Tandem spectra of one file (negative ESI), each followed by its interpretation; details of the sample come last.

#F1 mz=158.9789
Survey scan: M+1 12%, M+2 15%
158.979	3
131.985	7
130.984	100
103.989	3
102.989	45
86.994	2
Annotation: Likely magnesium adduct ion: MgC3H3O6-. RT 38 s. CE 30.

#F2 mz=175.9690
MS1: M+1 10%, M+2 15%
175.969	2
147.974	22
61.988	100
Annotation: Reads as inorganic or metal-containing ion. RT 38 s. CE 30.

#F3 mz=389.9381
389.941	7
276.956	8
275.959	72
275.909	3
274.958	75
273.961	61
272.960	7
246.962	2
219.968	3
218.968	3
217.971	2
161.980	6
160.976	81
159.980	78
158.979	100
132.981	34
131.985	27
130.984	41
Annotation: Reads as inorganic or metal-containing ion. RT 40 s. CE 30.

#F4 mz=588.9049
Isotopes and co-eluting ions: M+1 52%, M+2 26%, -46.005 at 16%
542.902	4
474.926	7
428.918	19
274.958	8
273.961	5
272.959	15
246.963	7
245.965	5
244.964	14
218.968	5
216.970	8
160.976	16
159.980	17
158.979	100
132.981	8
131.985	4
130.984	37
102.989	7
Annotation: Reads as inorganic or metal-containing ion. RT 40 s. CE 30.

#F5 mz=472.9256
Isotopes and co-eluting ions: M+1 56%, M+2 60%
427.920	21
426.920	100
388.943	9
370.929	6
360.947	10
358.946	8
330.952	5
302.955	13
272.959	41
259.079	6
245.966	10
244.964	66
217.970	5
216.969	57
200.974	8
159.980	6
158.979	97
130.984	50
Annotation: Reads as inorganic or metal-containing ion. RT 41 s. CE 30.

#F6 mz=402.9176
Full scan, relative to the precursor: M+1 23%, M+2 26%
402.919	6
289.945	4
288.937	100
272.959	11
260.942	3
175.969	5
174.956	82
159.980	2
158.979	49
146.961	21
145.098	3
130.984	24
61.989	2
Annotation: Reads as inorganic or metal-containing ion. RT 41 s. CE 30.

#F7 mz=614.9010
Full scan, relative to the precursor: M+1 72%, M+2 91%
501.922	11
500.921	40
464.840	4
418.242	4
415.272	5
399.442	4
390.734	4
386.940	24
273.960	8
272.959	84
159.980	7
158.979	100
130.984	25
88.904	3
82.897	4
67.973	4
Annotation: Reads as inorganic or metal-containing ion. RT 41 s. CE 30.

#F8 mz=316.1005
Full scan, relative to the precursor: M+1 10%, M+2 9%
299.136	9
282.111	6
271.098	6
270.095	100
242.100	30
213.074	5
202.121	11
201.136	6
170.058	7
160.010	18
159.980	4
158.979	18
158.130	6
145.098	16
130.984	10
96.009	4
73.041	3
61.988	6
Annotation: Precursor loses CH2O2 to 270.095, C2H2O3 to 242.100. RT 41 s. CE 30.

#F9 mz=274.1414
274.141	48	C11H20N3O5- precursor
256.130	41	C11H18N3O4-
230.151	7	C10H20N3O3-
229.069	5
212.141	20	C10H18N3O2-
186.161	7	C9H20N3O-
160.976	11
159.980	28
158.979	41
146.102	3
145.098	100	C6H13N2O2-
144.115	3
132.981	8
131.985	18
130.984	28
128.035	18	C5H6NO3-
84.045	3
82.030	3
Annotation: [M-H]- of C11H21N3O5; a weak lead is H-Glu-Lys-OH, NCCCCC(NC(=O)C(N)CCC(=O)O)C(=O)O or something close to it. Class: Carboxylic acids and derivatives. The spectrum may be mixed. RT 41 s. CE 30.
Structure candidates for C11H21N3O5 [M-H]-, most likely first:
H-Glu-Lys-OH, NCCCCC(NC(=O)C(N)CCC(=O)O)C(=O)O, p=35%
gamma-Glutamyllysine, NCCCCC(NC(=O)CCC(N)C(=O)O)C(=O)O, p=3%
other, p=62%

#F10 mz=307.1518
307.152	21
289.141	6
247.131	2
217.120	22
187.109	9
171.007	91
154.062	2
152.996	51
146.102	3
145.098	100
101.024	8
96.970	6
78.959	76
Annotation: [M-H]- of C12H24N2O7; a weak lead is fructosyl-lysine, NC(CCCCNCC(=O)C(O)C(O)C(O)CO)C(=O)O or something close to it. The spectrum may be mixed. RT 43 s. CE 30.

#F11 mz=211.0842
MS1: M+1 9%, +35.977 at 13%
211.084	97	C8H11N4O3- precursor
191.945	7
167.094	41	C7H11N4O-
164.936	27
154.062	35	C6H8N3O2-
150.068	10	C7H8N3O-
149.084	17	C7H9N4-
136.941	7
136.167	7
113.036	8	C4H5N2O2-
110.072	100	C5H8N3-
105.982	6
81.046	16	C4H5N2-
74.025	44	C2H4NO2-
73.041	12	C2H5N2O-
Annotation: Likely Gly-his, NCC(=O)NC(Cc1cnc[nH]1)C(=O)O or a close isomer (C8H12N4O3, [M-H]-). Class: Carboxylic acids and derivatives. RT 43 s. CE 30.
Structure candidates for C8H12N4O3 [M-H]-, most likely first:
Gly-his, NCC(=O)NC(Cc1cnc[nH]1)C(=O)O, p=75%
other, p=25%

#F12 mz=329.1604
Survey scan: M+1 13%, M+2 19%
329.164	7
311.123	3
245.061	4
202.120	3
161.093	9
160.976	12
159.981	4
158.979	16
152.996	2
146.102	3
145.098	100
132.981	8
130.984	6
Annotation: No annotation. RT 44 s. CE 30.

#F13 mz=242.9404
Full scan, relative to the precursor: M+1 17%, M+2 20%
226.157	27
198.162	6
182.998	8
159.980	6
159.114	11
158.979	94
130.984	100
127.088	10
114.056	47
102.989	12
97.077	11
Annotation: Reads as inorganic or metal-containing ion. RT 45 s. CE 30.

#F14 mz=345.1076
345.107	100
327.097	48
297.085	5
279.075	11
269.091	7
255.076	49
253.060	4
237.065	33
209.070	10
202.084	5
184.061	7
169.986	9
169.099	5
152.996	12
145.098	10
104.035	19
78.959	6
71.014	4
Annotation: Precursor loses H2O to 327.097. Ranked ion formulas (unconfirmed): C11H22ClN2O8- (93% of fragment height). RT 45 s. CE 30.

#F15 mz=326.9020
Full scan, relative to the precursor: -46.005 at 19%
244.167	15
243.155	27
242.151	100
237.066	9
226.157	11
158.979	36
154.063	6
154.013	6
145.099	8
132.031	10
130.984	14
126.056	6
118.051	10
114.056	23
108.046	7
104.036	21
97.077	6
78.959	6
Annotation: Reads as inorganic or metal-containing ion. This scan alone may not settle the call. RT 45 s. CE 30.

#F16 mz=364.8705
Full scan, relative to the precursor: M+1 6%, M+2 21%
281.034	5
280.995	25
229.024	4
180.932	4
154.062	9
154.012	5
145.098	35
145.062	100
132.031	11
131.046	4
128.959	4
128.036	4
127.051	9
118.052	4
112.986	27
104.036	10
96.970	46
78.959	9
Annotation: Reads as inorganic or metal-containing ion. This scan alone may not settle the call. RT 46 s. CE 30.

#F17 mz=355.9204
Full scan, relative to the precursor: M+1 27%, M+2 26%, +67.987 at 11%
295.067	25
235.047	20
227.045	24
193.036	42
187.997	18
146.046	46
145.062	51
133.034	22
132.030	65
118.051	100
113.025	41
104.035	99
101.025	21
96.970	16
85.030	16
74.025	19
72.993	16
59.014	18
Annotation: Not annotated. RT 46 s. CE 30.

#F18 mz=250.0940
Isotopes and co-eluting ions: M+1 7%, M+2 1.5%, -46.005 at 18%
250.094	46	C9H16NO7- precursor
233.105	8
232.083	33	C9H14NO6-
207.127	11
204.088	10	C8H14NO5-
186.077	15	C8H12NO4-
174.089	33
168.067	24	C8H10NO3-
160.062	10	C6H10NO4-
138.056	10	C7H8NO2-
131.083	100
114.056	51	C5H8NO2-
104.035	8	C3H6NO3-
89.025	13	C3H5O3-
88.041	26	C3H6NO2-
73.029	7	C3H5O2-
71.014	9	C3H3O2-
59.014	12	C2H3O2-
Annotation: Best ion formula, uncertain: C9H16NO7-. RT 46 s. CE 30.

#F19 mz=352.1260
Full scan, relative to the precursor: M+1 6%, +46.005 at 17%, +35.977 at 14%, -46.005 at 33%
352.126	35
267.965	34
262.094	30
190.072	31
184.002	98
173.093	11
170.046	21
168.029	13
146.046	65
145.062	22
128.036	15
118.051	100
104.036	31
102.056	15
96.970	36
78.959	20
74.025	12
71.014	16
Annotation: Precursor loses C6H10O5 to 190.072. RT 46 s. CE 30.

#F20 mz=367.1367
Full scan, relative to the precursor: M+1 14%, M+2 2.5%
187.109	3
146.046	100	C5H8NO4-
145.062	2
128.036	16	C5H6NO3-
102.056	15	C4H8NO2-
Annotation: Best ion formula, uncertain: C13H23N2O10-. This ion alone may not settle the call. RT 50 s. CE 30.

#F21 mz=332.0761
314.137	12
314.100	21
290.088	11
185.057	16
173.094	10
172.110	27
146.046	25	C5H8NO4-
132.031	14	C4H6NO4-
128.036	84	C5H6NO3-
115.004	20	C4H3O4-
110.985	100	CH4O4P-
102.056	10	C4H8NO2-
88.041	16	C3H6NO2-
87.009	38	C3H3O3-
78.959	40	O3P-
74.025	11	C2H4NO2-
71.014	16	C3H3O2-
59.014	11	C2H3O2-
Annotation: Best ion formula, uncertain: C9H19NO10P-. This scan alone may not settle the call. The spectrum may be mixed. RT 51 s. CE 30.

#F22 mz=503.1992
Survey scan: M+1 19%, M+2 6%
379.162	22	C16H27O10-
337.151	29	C14H25O9-
277.131	8
219.088	14	C9H15O6-
180.068	9
171.067	7	C8H11O4-
161.046	100	C6H9O5-
159.067	67	C7H11O4-
143.035	12	C6H7O4-
141.055	19	C7H9O3-
113.025	20	C5H5O3-
101.024	69	C4H5O3-
97.030	17	C5H5O2-
87.009	13	C3H3O3-
83.014	33	C4H3O2-
73.030	34	C3H5O2-
71.014	31	C3H3O2-
59.014	12	C2H3O2-
Annotation: Likely formula C18H34O13 ([M+HCOO]-, ion C19H35O15-). RT 53 s. CE 30.

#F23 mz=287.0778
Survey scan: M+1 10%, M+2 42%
287.078	100	C12H15O8- precursor
269.067	12	C12H13O7-
241.084	55
239.057	24	C11H11O6-
227.056	9	C10H11O6-
211.062	39	C10H11O5-
197.045	9	C9H9O5-
167.035	9	C8H7O4-
155.035	12	C7H7O4-
153.056	9	C8H9O3-
141.020	8	C6H5O4-
139.040	12	C7H7O3-
137.025	9	C7H5O3-
125.025	19	C6H5O3-
75.009	11	C2H3O3-
73.030	8	C3H5O2-
71.014	9	C3H3O2-
59.014	9	C2H3O2-
Annotation: The ion is C12H15O8-. RT 54 s. CE 30.

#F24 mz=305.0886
305.089	44	C12H17O9- precursor
217.088	17
202.064	9
167.035	11	C8H7O4-
159.046	39	C10H7O2-
159.031	8	C6H7O5-
143.035	16	C6H7O4-
139.040	10	C7H7O3-
133.014	100	C4H5O5-
125.024	14	C6H5O3-
115.004	25	C4H3O4-
113.024	16	C5H5O3-
111.020	13
101.025	11	C4H5O3-
87.009	21	C3H3O3-
85.030	15	C4H5O2-
75.009	8	C2H3O3-
71.014	16	C3H3O2-
Annotation: Best ion formula, uncertain: C12H17O9-. The spectrum may be mixed. RT 55 s. CE 30.

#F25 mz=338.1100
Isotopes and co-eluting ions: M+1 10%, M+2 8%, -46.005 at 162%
202.073	2
176.057	2
117.019	100	C4H5O4-
99.009	3
96.970	3
73.030	18	C3H5O2-
71.014	2
Annotation: Best ion formula, uncertain: C12H20NO10-. RT 55 s. CE 30.

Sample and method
Mass spectrometer: Thermo Scientific Q Exactive Plus
